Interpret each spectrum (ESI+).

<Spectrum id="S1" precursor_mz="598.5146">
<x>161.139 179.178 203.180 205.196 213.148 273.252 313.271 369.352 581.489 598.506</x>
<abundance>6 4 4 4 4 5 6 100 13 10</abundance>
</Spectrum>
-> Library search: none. No confident formula. Losses from the precursor: NH3 to 581.489. Small ions: 161.139 C6H17N4O+. Retention 8.5 min.

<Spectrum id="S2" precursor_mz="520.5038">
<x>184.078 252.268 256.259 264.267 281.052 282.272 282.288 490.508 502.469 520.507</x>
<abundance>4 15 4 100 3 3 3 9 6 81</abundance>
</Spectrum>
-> Composition C34H66NO2+; not identified further. This scan alone may not settle the call. Retention 6.9 min.

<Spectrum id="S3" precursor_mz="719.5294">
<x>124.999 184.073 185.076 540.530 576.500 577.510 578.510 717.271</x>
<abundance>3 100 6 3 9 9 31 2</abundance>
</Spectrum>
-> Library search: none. Candidate ion formulas, none certain: C38H76N2O8P+ (score 0.17, explains 95%). Retention 6.4 min.

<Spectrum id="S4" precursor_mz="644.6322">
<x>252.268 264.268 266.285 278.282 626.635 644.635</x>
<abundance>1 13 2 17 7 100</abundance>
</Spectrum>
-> Composition C43H82NO2+; not identified further. This scan alone may not settle the call. Retention 8.7 min.

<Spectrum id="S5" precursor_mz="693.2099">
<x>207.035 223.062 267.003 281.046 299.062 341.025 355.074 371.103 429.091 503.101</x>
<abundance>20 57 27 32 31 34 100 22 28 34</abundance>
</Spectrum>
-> Likely siloxane background ion. This scan alone may not settle the call. Confidence 0.92. Retention 9.0 min.

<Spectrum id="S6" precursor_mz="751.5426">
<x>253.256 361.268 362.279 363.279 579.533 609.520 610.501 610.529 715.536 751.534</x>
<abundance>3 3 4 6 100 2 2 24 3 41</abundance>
<label>"" "" "" "" "C37H71O4+ (loss of C3H9O6P)" "" "" "" "" ""</label>
</Spectrum>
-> Tentative composition C40H80O10P+. Retention 6.4 min.

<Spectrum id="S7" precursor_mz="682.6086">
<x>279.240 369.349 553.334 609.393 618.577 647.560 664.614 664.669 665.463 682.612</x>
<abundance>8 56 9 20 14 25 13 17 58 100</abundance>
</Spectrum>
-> Tentative composition C45H80NO3+. Retention 8.4 min.

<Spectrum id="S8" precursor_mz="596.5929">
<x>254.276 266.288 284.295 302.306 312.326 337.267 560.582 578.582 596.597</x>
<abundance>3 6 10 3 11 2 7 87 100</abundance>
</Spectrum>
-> Composition C38H78NO3+; not identified further. Another ion of the same compound would help confirm this. Retention 8.2 min.

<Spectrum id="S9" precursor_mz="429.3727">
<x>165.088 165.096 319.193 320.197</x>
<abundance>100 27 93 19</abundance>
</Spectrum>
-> Composition C29H49O2+; not identified further. This scan alone may not settle the call. Retention 6.4 min.

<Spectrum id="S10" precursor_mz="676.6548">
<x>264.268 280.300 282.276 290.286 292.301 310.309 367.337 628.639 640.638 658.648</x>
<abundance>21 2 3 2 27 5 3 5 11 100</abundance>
<label>"C18H34N+" "" "" "" "C20H38N+" "C20H40NO+" "" "C43H82NO+ (loss of CH4O2)" "C44H82NO+ (loss of 2 H2O)" "C44H84NO2+ (loss of H2O)"</label>
</Spectrum>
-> Tentatively the lipid Cer 44:2;O2 (C44H85NO3, [M+H]+). Confidence 0.99. Retention 9.0 min.

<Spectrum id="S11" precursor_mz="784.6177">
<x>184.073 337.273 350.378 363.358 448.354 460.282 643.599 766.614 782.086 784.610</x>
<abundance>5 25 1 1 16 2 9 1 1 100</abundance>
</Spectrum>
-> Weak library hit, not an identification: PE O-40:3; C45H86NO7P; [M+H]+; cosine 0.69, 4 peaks. No confident formula. Retention 8.4 min.

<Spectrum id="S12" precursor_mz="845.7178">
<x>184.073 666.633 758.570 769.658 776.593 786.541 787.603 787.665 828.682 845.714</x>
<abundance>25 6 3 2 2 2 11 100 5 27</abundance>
<label>"C9H12O4+•" "" "" "" "" "" "" "C46H91O9+ (loss of C2H6N2)" "" "C48H97N2O9+ precursor"</label>
</Spectrum>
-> Tentative composition C48H97N2O9+. Another ion of the same compound would help confirm this. Confidence 0.64. Retention 7.7 min.

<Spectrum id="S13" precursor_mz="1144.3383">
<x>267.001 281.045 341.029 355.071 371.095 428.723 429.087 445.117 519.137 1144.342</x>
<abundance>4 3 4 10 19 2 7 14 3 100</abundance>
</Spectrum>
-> Likely siloxane background ion. Confidence 0.95. Retention 9.3 min.

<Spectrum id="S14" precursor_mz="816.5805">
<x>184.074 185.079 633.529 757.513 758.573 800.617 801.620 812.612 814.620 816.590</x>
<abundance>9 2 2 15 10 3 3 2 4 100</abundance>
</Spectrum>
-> Tentative composition C46H84NNaO7P+. Another ion of the same compound would help confirm this. Retention 7.2 min.

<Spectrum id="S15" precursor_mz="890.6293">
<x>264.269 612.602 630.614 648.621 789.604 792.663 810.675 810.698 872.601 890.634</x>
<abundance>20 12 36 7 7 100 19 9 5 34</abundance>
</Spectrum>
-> Composition C48H92NO11S+; not identified further. Retention 6.8 min.

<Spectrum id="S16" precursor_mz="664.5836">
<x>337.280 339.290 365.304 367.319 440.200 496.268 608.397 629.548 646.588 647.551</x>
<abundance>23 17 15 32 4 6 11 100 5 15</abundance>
<label>"" "C21H39O3+" "C23H41O3+" "" "" "" "" "C41H73O4+ (loss of H2O + NH3)" "" ""</label>
</Spectrum>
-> Tentative composition C41H78NO5+. Retention 8.2 min.

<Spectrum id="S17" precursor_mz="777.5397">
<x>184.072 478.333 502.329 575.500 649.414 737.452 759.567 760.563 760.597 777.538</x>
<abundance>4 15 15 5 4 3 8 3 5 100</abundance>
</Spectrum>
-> Tentative composition C40H78N2O10P+. This scan alone may not settle the call. Retention 6.2 min.

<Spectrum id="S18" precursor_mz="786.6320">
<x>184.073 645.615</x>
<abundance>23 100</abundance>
<label>"C5H15NO4P+" "C43H81O3+ (loss of C2H8NO4P)"</label>
</Spectrum>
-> Tentative composition C45H89NO7P+. This scan alone may not settle the call. Confidence 0.84. Retention 8.5 min.

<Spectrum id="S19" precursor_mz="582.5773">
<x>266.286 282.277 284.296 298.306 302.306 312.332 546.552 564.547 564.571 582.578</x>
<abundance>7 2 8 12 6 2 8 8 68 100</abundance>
<label>"C18H36N+" "" "C18H38NO+" "" "C18H40NO2+" "" "" "" "C37H74NO2+ (loss of H2O)" "C37H76NO3+ precursor"</label>
</Spectrum>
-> Tentatively the lipid Cer 37:0;O2 (C37H75NO3, [M+H]+). Confidence 0.54. Retention 8.0 min.

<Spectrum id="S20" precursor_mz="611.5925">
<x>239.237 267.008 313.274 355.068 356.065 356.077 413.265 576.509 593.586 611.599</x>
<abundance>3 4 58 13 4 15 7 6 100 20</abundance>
<label>"" "" "C19H37O3+" "" "" "" "" "" "C39H77O3+ (loss of H2O)" "C39H79O4+ precursor"</label>
</Spectrum>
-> Tentative composition C39H79O4+. Confidence 0.82. Retention 9.3 min.

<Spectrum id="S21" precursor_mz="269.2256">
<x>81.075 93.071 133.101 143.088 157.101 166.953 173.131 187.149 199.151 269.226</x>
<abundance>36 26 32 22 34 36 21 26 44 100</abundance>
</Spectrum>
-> Tentative composition C20H29+. Retention 9.2 min.

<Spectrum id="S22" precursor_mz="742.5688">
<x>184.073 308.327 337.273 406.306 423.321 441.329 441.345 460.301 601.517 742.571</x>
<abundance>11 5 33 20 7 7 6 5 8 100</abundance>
<label>"C5H15NO4P+" "" "C21H37O3+" "C25H42O4+•" "C22H48O5P+" "" "" "" "C39H69O4+ (loss of C3H12NO3P)" "C42H81NO7P+ precursor"</label>
</Spectrum>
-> Tentative composition C42H81NO7P+. Likely class: Glycerophospholipids. Confidence 0.79. Retention 7.7 min.

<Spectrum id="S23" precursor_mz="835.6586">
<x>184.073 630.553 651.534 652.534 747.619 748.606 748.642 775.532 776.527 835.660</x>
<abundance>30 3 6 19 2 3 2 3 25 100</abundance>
<label>"C5H15NO4P+" "" "" "C38H73N2O4P+•" "C45H84N2O4P+ (loss of C4H8O2)" "" "" "" "" "C49H92N2O6P+ precursor"</label>
</Spectrum>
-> Tentatively the lipid SM 44:5;O2 (C49H91N2O6P, [M+H]+). This scan alone may not settle the call. Confidence 0.66. Retention 7.1 min.

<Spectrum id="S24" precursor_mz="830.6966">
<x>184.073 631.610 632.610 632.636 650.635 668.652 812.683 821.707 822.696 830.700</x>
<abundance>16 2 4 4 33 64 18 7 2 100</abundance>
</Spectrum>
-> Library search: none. No confident formula. Losses from the precursor: C6H10O5 to 668.652, C6H12O6 to 650.635. Retention 8.2 min.

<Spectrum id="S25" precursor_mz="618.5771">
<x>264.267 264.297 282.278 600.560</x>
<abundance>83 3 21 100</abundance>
<label>"C18H34N+" "" "C18H36NO+" ""</label>
</Spectrum>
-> Tentative composition C40H76NO3+. Confidence 0.78. Retention 7.7 min.

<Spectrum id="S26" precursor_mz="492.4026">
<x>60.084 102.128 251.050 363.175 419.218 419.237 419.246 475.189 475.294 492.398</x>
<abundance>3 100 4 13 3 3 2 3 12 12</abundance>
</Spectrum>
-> Tentative composition C30H54NO4+. This scan alone may not settle the call. Confidence 0.79. Retention 9.2 min.

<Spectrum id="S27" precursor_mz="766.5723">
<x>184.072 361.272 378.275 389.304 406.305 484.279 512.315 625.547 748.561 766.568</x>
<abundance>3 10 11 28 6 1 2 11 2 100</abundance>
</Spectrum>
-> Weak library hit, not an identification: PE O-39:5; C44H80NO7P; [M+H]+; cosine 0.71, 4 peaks. No confident formula. Retention 7.4 min.

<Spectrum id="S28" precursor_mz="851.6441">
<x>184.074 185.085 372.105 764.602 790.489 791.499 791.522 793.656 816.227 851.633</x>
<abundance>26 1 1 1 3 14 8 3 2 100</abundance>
<label>"C5H15NO4P+" "" "" "" "" "" "" "" "" ""</label>
</Spectrum>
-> Tentatively the lipid PS 39:0 (C45H88NO10P, [M+NH4]+). Confidence 0.52. Retention 7.3 min.

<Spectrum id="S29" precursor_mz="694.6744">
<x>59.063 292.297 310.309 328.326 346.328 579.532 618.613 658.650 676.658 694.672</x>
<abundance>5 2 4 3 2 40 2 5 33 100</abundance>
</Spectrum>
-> Likely inorganic or metal-containing ion. Confidence 0.80. Retention 8.7 min.

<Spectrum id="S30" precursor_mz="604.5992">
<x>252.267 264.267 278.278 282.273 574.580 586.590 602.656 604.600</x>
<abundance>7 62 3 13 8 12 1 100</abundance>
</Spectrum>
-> Composition C40H78NO2+; not identified further. This scan alone may not settle the call. Retention 8.4 min.

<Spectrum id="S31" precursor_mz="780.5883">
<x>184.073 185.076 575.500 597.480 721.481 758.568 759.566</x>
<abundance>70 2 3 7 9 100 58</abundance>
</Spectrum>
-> Tentative composition C45H83NO7P+. This spectrum alone may not be enough to confirm it. Retention 6.5 min.

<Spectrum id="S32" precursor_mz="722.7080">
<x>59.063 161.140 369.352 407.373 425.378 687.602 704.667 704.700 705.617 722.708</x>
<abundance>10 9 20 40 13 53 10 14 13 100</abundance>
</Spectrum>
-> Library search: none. No confident formula. Losses from the precursor: H2O to 704.700. Small ions: 161.140 C6H17N4O+. Retention 9.1 min.

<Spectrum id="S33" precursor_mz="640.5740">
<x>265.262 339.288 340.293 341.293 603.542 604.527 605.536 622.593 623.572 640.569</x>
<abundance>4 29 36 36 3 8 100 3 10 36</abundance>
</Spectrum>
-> Composition C39H76NO5+; not identified further. Likely class: Glycerolipids. The selected precursor is its M+2 isotope peak. Confidence 0.95. Retention 8.1 min.

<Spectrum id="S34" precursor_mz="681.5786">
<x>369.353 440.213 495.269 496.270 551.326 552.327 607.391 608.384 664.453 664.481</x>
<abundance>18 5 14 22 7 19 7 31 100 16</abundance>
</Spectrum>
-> Tentative composition C45H77O4+. Much of the strong signal is not assigned to this ion. Retention 8.9 min.

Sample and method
Run type: pooled QC
Study: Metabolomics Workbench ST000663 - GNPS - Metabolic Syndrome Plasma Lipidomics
